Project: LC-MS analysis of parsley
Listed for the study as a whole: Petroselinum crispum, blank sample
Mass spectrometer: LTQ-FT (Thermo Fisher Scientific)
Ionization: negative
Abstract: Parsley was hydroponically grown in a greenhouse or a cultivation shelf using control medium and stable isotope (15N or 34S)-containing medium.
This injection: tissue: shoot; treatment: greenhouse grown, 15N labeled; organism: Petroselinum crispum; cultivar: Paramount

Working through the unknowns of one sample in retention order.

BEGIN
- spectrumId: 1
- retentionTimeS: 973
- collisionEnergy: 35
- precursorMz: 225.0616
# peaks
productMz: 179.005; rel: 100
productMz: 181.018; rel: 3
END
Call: Best ion formula, uncertain: C7H13O8-. This scan alone may not settle the call. Much of the strong signal is not assigned to this ion.

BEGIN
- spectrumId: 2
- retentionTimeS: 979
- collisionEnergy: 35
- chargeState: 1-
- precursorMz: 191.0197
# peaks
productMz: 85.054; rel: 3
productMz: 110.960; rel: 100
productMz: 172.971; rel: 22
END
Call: Best ion formula, uncertain: C6H7O7-. This scan alone may not settle the call. Much of the strong signal is not assigned to this ion. The spectrum may be mixed.

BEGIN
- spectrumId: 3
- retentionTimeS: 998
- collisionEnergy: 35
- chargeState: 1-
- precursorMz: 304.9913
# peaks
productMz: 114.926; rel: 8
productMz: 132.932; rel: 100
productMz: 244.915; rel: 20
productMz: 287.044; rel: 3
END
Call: Likely inorganic or metal-containing ion. Confidence 0.65.

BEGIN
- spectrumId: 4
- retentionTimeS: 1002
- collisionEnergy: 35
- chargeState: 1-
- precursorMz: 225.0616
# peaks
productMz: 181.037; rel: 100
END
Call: Ion formula C7H13O8-; adduct and structure open. This scan alone may not settle the call.

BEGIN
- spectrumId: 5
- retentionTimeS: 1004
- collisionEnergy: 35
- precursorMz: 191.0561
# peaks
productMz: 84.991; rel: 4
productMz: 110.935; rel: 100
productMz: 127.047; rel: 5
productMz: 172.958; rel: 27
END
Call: Best ion formula, uncertain: C7H11O6-. Much of the strong signal is not assigned to this ion. The spectrum may be mixed.

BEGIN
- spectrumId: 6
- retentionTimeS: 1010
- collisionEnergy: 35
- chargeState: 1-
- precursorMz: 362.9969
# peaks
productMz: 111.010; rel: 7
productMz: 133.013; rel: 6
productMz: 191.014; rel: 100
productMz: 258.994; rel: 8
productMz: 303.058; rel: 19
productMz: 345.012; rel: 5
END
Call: Likely inorganic or metal-containing ion. This scan alone may not settle the call. Confidence 0.78.

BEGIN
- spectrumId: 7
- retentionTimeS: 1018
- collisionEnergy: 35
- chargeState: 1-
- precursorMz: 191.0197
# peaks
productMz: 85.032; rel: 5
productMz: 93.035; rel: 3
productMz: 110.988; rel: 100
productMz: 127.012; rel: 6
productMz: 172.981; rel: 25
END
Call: Likely inorganic or metal-containing ion. Confidence 0.65. The spectrum may be mixed.

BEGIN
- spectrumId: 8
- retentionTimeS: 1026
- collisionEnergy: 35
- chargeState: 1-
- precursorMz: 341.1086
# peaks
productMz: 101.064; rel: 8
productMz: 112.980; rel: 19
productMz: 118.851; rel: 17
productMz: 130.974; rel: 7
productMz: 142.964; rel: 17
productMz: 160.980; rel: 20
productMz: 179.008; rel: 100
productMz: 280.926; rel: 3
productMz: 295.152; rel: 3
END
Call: Best ion formula, uncertain: C12H21O11-. This scan alone may not settle the call. Much of the strong signal is not assigned to this ion.

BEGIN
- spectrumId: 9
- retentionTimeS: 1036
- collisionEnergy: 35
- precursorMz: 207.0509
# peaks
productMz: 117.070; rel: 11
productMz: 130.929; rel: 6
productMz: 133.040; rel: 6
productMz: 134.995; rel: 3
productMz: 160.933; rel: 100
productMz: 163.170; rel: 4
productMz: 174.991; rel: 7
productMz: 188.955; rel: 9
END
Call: Best ion formula, uncertain: C7H11O7-. Much of the strong signal is not assigned to this ion.

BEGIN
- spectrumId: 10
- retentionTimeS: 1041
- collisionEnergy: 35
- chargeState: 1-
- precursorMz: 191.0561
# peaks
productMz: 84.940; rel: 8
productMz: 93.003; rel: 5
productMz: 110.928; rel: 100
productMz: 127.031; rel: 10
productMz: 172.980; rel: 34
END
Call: Best ion formula, uncertain: C7H11O6-. This scan alone may not settle the call. Much of the strong signal is not assigned to this ion. The spectrum may be mixed.

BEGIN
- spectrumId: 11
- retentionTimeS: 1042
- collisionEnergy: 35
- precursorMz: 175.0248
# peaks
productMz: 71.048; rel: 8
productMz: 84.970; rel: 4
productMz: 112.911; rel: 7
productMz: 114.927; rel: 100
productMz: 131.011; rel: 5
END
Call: Best ion formula, uncertain: C6H7O6-. This scan alone may not settle the call. Much of the strong signal is not assigned to this ion.

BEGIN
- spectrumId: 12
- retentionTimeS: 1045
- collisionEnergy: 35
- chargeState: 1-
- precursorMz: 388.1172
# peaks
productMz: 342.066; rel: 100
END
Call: Best ion formula, uncertain: C13H23O13-. The selected precursor is its M+1 isotope peak.

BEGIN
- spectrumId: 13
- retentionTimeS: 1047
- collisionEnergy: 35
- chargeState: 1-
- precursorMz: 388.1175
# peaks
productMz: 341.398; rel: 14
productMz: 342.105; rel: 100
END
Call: Best ion formula, uncertain: C13H23O13-. The selected precursor is its M+1 isotope peak.

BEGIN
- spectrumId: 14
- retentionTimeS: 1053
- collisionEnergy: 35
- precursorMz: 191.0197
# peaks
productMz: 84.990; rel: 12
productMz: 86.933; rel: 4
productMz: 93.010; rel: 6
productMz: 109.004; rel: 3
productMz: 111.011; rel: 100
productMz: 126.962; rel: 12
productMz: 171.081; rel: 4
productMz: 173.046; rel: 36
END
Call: C6H7O7-; most likely C6H8O7 as [M-H]-. No structure assigned. Much of the strong signal is not assigned to this ion. The spectrum may be mixed.

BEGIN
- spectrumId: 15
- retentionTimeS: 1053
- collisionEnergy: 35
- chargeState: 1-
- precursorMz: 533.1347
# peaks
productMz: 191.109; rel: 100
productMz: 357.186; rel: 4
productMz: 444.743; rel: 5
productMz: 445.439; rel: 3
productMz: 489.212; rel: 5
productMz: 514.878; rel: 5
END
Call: Formula candidates: C23H25N4O9S-, score 0.15. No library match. The spectrum may be mixed.
